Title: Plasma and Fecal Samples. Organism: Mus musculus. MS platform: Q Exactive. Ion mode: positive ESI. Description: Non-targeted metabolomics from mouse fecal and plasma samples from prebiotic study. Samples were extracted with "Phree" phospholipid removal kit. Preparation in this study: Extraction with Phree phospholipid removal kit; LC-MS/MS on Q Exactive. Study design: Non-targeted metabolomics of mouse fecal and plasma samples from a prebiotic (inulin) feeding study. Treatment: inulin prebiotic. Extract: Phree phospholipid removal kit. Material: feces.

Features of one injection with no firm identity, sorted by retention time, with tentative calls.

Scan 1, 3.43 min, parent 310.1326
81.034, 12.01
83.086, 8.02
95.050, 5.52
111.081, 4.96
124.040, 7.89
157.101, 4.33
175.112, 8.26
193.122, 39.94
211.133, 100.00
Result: Tentative composition C12H24NO6S+. A better scan would help confirm this. Estimated probability 0.70.
Annotated peaks: 81.034 C5H5O+ | 83.086 C6H11+ | 95.050 C6H7O+ | 111.081 C7H11O+ | 124.040 C6H6NO2+ | 157.101 C12H13+ | 211.133 C12H19O3+ (H5NO3S lost)

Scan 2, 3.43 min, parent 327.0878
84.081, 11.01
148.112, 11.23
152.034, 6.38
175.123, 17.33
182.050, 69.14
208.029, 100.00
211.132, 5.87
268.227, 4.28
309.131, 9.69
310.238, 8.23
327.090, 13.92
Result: [M+H]+ of C11H14N6O4S; best candidate, uncertain: CSc1nc(NC(=O)NC(C(=O)O)C(C)O)c2[nH]cnc2n1. Estimated probability 0.53.
Candidates for C11H14N6O4S [M+H]+, with the chance of each: CSc1nc(NC(=O)NC(C(=O)O)C(C)O)c2[nH]cnc2n1 (53%) | other (47%)
Annotated peaks: 84.081 C5H10N+ | 152.034 C7H6NO3+ | 182.050 C6H8N5S+ | 208.029 C7H6N5OS+ | 327.090 C11H15N6O4S+ (precursor)

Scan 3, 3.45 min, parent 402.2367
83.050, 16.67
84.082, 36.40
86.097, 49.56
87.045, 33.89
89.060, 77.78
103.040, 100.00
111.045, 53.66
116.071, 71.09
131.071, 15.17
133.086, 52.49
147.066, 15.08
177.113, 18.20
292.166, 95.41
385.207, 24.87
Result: Fragments with one fitting formula: 133.086 C6H13O3+, 131.071 C6H11O3+, 116.071 C5H10NO2+, 111.045 C6H7O2+, 103.040 C4H7O3+, 89.060 C4H9O2+, 87.045 C4H7O2+, 86.097 C5H12N+, 84.082 C5H10N+, 83.050 C5H7O+. Formula candidates: C20H33N3NaO4+, score 0.28. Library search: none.

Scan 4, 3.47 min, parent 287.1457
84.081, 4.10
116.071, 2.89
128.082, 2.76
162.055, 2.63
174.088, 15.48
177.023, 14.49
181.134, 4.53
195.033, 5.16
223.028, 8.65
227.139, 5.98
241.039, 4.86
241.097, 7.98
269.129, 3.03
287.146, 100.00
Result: Fragments with one fitting formula: 174.088 C6H12N3O3+, 128.082 C5H10N3O+, 84.081 C5H10N+. Formula: undetermined. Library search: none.

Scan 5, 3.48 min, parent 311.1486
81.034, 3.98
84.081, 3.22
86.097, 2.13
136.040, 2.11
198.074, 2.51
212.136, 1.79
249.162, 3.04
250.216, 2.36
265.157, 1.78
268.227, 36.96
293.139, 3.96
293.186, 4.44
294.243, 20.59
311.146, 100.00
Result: Losses from the precursor: H2O to 293.139. Fragments with one fitting formula: 86.097 C5H12N+, 84.081 C5H10N+, 81.034 C5H5O+. Formula: undetermined. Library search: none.

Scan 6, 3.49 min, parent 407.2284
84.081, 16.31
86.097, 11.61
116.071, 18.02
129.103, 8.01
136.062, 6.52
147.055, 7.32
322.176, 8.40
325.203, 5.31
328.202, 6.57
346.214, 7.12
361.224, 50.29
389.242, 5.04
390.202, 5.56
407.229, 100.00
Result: Losses from the precursor: NH3 to 390.202, CH2O2 to 361.224. Formula candidates: C20H31N4O5+, score 0.64. If right, neutral C20H30N4O5, [M+H]+. Under C20H31N4O5+: peaks explained: 390.202 C20H28N3O5+, 361.224 C19H29N4O3+, 346.214 C19H28N3O3+, 328.202 C19H26N3O2+, 322.176 C16H24N3O4+, 147.055 C8H7N2O+, 129.103 C6H13N2O+, 116.071 C5H10NO2+, 86.097 C5H12N+, 84.081 C5H10N+. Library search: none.

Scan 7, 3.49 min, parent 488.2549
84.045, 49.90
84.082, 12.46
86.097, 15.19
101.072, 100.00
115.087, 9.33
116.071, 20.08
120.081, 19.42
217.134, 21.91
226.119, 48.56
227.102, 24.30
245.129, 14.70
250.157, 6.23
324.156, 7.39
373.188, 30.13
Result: Fragments with one fitting formula: 120.081 C8H10N+, 116.071 C5H10NO2+, 115.087 C5H11N2O+, 101.072 C4H9N2O+, 86.097 C5H12N+, 84.082 C5H10N+, 84.045 C4H6NO+. Formula: undetermined. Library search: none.

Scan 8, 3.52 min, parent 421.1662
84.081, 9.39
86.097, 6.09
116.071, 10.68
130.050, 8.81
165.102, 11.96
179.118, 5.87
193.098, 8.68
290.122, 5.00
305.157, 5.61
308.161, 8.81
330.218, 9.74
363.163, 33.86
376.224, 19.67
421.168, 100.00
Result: Fragments with one fitting formula: 130.050 C5H8NO3+, 116.071 C5H10NO2+, 86.097 C5H12N+, 84.081 C5H10N+. Formula: undetermined. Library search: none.

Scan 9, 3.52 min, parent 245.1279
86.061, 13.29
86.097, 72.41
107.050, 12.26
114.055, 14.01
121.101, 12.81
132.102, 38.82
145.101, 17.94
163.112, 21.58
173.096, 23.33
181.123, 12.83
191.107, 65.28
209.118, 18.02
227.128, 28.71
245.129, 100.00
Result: Formula candidates: C14H17N2O2+, score 0.64. Under C14H17N2O2+: main product ions: 191.107 C12H15O2+, 173.096 C12H13O+, 163.112 C11H15O+, 145.101 C11H13+, 114.055 C5H8NO2+, 107.050 C7H7O+, 86.097 C5H12N+, 86.061 C4H8NO+. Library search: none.

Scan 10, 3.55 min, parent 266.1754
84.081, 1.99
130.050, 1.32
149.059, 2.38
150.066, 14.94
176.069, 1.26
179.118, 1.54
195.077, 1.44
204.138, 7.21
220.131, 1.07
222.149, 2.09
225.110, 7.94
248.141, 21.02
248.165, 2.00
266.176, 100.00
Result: Ion C15H24NO3+, likely [M+H]+ of C15H23NO3; structure open. Estimated probability 0.86.
Candidates for C15H23NO3 [M+H]+, with the chance of each: Etilefrine pivalate, CCNCC(O)c1cccc(OC(=O)C(C)(C)C)c1 (10%) | other (90%)
Annotated peaks: 84.081 C5H10N+ | 130.050 C5H8NO3+ | 204.138 C13H18NO+ (C2H6O2 lost) | 222.149 C13H20NO2+ (C2H4O lost) | 248.141 C15H20O3+• | 248.165 C15H22NO2+ (H2O lost) | 266.176 C15H24NO3+ (precursor)

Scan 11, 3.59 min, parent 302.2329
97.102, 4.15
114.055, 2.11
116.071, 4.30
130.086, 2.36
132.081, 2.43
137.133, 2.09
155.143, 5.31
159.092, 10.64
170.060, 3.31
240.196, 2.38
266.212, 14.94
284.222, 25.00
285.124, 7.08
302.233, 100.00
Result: Ion C16H32NO4+, likely [M+H]+ of C16H31NO4; structure open. Estimated probability 0.83.
Annotated peaks: 97.102 C7H13+ | 114.055 C5H8NO2+ | 116.071 C5H10NO2+ | 130.086 C6H12NO2+ | 132.081 C9H10N+ | 137.133 C10H17+ | 155.143 C10H19O+ | 240.196 C14H26NO2+ (C2H6O2 lost) | 266.212 C16H28NO2+ (2 H2O lost) | 284.222 C16H30NO3+ (H2O lost) | 302.233 C16H32NO4+ (precursor)

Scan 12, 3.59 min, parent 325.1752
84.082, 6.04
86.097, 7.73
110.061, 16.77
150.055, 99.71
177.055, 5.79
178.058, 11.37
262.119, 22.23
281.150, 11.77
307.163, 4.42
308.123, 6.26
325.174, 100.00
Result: Formula candidates: C16H25N2O5+, score 0.76. If right, neutral C16H24N2O5, [M+H]+. Under C16H25N2O5+: fragments: 281.150 C14H21N2O4+, 177.055 C10H9O3+, 150.055 C8H8NO2+, 110.061 C6H8NO+, 86.097 C5H12N+, 84.082 C5H10N+. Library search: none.

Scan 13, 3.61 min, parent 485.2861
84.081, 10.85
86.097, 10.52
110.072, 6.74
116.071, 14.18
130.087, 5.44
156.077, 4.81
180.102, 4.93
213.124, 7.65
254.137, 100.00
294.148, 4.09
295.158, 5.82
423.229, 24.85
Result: Fragments with one fitting formula: 130.087 C6H12NO2+, 116.071 C5H10NO2+, 86.097 C5H12N+, 84.081 C5H10N+. Formula: undetermined. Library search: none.

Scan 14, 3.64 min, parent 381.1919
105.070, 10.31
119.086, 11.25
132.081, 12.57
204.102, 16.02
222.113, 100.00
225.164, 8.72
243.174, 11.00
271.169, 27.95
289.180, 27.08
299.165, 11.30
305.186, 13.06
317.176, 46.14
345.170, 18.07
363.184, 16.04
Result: Tentative composition C20H29O7+. A better scan would help confirm this. Estimated probability 0.73.
Annotated peaks: 105.070 C8H9+ | 119.086 C9H11+ | 225.164 C17H21+ | 243.174 C17H23O+ | 271.169 C18H23O2+ | 289.180 C18H25O3+ (C2H4O4 lost) | 299.165 C19H23O3+ (CH6O4 lost) | 317.176 C19H25O4+ (CH2O2 + H2O lost) | 345.170 C20H25O5+ (2 H2O lost)

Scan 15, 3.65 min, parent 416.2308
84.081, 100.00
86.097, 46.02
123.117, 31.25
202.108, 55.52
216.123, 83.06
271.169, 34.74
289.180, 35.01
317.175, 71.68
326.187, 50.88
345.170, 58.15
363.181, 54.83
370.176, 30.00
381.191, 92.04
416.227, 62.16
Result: Fragments with one fitting formula: 123.117 C9H15+, 86.097 C5H12N+, 84.081 C5H10N+. Formula: undetermined. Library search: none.

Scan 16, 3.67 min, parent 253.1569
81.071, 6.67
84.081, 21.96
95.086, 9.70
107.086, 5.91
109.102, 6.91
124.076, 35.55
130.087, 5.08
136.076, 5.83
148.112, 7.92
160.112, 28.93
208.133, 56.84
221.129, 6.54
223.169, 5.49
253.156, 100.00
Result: Fragments with one fitting formula: 130.087 C6H12NO2+, 124.076 C7H10NO+, 109.102 C8H13+, 107.086 C8H11+, 95.086 C7H11+, 84.081 C5H10N+, 81.071 C6H9+. Formula: undetermined. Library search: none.

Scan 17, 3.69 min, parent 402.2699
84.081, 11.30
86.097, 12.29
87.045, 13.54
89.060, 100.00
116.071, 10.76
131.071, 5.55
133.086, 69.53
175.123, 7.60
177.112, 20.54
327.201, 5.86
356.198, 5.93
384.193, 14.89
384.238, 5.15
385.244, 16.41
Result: Ion C17H40NO9+, likely [M+NH4]+ of C17H36O9; structure open. Likely class: Organooxygen compounds. A better scan would help confirm this. Estimated probability 0.92.
Candidates for C17H36O9 [M+NH4]+, with the chance of each: COCCOCCOCCOCCOCCOCCOCCOCCO (21%) | OCCOCCOCCOCCCOCCOCCOCCOCCO (in silico) (5%) | OCCOCCOCCCOCCOCCOCCOCCOCCO (in silico) (3%) | other (71%)
Annotated peaks: 87.045 C4H7O2+ | 89.060 C4H9O2+ | 131.071 C6H11O3+ | 133.086 C6H13O3+ | 177.112 C8H17O4+ | 327.201 C14H31O8+ (C3H9NO lost) | 385.244 C17H37O9+ (NH3 lost)

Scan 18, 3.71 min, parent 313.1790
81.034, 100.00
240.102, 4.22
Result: Tentative composition C20H25O3+. The call may need more than this one scan. Estimated probability 0.68.
Candidates for C20H24O3 [M+H]+, with the chance of each: CC(C)=CCCC1(C)c2c(c3c(C)cccc3oc2=O)OC1C (17%) | other (83%)
Annotated peaks: 81.034 C5H5O+

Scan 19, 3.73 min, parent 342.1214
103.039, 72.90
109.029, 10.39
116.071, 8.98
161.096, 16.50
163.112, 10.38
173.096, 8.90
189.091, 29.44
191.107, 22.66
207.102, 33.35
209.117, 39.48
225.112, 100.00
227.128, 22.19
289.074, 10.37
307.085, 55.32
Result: Tentative composition C12H24NO8S+. Some main peaks are unassigned, so the spectrum may be mixed.

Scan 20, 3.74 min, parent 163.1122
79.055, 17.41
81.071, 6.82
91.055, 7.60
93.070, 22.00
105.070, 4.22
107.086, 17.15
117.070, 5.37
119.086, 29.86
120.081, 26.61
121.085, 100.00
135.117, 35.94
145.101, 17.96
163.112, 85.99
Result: Losses from the precursor: H2O to 145.101, CO to 135.117. Fragments with one fitting formula: 145.101 C11H13+, 135.117 C10H15+, 120.081 C8H10N+, 119.086 C9H11+, 117.070 C9H9+, 107.086 C8H11+, 93.070 C7H9+, 91.055 C7H7+, 81.071 C6H9+, 79.055 C6H7+. Formula: undetermined. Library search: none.

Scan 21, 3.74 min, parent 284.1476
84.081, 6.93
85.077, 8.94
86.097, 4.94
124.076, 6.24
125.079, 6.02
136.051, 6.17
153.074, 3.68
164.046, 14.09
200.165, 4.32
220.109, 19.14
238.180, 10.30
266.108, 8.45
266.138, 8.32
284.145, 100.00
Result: Losses from the precursor: H2O to 266.138. Fragments with one fitting formula: 86.097 C5H12N+, 85.077 C4H9N2+, 84.081 C5H10N+. Formula: undetermined. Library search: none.

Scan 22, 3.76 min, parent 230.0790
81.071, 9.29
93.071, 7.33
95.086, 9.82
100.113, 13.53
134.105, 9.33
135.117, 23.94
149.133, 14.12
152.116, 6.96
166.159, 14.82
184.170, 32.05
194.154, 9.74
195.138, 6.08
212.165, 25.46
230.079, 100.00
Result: The ion is C11H13NNaO3+. This ion alone may not settle the call.

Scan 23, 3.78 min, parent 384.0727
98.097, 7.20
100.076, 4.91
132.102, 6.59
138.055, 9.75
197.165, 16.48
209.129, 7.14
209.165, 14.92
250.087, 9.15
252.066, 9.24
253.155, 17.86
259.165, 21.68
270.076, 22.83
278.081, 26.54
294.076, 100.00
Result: Tentative composition C19H14NO8+. This ion alone may not settle the call. Estimated probability 0.70.
Annotated peaks: 138.055 C7H8NO2+ | 250.087 C16H12NO2+ | 252.066 C15H10NO3+ | 270.076 C15H12NO4+ | 278.081 C17H12NO3+ | 294.076 C17H12NO4+ (C2H2O4 lost)

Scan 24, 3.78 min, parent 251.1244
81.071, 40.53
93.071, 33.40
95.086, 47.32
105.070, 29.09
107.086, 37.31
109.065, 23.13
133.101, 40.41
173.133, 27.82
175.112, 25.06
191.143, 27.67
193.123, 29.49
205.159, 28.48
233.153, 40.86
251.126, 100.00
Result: Fragments with one fitting formula: 109.065 C7H9O+, 107.086 C8H11+, 95.086 C7H11+, 93.071 C7H9+, 81.071 C6H9+. Formula: undetermined. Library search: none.

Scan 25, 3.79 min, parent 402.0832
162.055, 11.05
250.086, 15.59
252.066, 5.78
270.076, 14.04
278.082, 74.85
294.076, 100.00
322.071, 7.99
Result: Ion C19H16NO9+, likely [M+H]+ of C19H15NO9; structure open. Estimated probability 0.71.
Annotated peaks: 162.055 C9H8NO2+ | 250.086 C16H12NO2+ | 252.066 C15H10NO3+ | 270.076 C15H12NO4+ | 278.082 C17H12NO3+ | 294.076 C17H12NO4+ | 322.071 C18H12NO5+ (CH4O4 lost)

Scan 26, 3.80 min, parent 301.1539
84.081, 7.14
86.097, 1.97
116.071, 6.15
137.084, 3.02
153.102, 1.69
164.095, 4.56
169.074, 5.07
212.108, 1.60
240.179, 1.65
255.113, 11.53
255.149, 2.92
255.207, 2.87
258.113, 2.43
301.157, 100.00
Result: Tentative composition C17H21N2O3+. A better scan would help confirm this. Estimated probability 0.73.
Annotated peaks: 84.081 C5H10N+ | 86.097 C5H12N+ | 116.071 C5H10NO2+ | 137.084 C8H11NO+• | 153.102 C8H13N2O+ | 164.095 C9H12N2O+• | 169.074 C8H11NO3+• | 212.108 C14H14NO+ (C3H7NO2 lost) | 255.113 C15H15N2O2+ (C2H6O lost) | 255.149 C16H19N2O+ (CH2O2 lost) | 258.113 C15H16NO3+ (C2H5N lost) | 301.157 C17H21N2O3+ (precursor)

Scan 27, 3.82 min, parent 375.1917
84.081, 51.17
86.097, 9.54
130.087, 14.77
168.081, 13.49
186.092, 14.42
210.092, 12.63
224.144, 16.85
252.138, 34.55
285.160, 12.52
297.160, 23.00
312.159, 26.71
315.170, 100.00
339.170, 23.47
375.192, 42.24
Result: Ion C20H27N2O5+, likely [M+H]+ of C20H26N2O5; structure open. Estimated probability 0.89.
Annotated peaks: 84.081 C5H10N+ | 86.097 C5H12N+ | 130.087 C6H12NO2+ | 168.081 C12H10N+ | 186.092 C12H12NO+ | 210.092 C14H12NO+ | 224.144 C16H18N+ | 252.138 C17H18NO+ | 285.160 C17H21N2O2+ (C3H6O3 lost) | 297.160 C18H21N2O2+ (C2H6O3 lost) | 312.159 C19H22NO3+ (CH5NO2 lost) | 315.170 C18H23N2O3+ (C2H4O2 lost) | 339.170 C20H23N2O3+ (2 H2O lost) | 375.192 C20H27N2O5+ (precursor)

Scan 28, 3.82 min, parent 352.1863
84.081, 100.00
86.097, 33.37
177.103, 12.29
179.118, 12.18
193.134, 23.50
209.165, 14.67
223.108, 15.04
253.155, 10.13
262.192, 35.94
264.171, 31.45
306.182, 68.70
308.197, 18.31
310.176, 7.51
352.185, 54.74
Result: Losses from the precursor: CO2 to 308.197, CH2O2 to 306.182. Formula candidates: C17H26N3O5+, score 0.86. If right, neutral C17H25N3O5, [M+H]+. Under C17H26N3O5+: fragment formulas: 310.176 C15H24N3O4+, 308.197 C16H26N3O3+, 306.182 C16H24N3O3+, 264.171 C14H22N3O2+, 262.192 C15H24N3O+, 253.155 C13H21N2O3+, 223.108 C11H15N2O3+, 209.165 C12H21N2O+, 193.134 C11H17N2O+, 179.118 C10H15N2O+, 177.103 C10H13N2O+, 86.097 C5H12N+, 84.081 C5H10N+. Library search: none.

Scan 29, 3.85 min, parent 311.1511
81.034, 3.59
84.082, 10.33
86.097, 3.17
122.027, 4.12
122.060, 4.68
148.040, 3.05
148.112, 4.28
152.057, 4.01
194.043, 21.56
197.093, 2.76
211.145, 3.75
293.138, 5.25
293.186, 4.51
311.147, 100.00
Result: Fragments with one fitting formula: 148.112 C10H14N+, 122.060 C7H8NO+, 86.097 C5H12N+, 84.082 C5H10N+, 81.034 C5H5O+. Formula: undetermined. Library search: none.
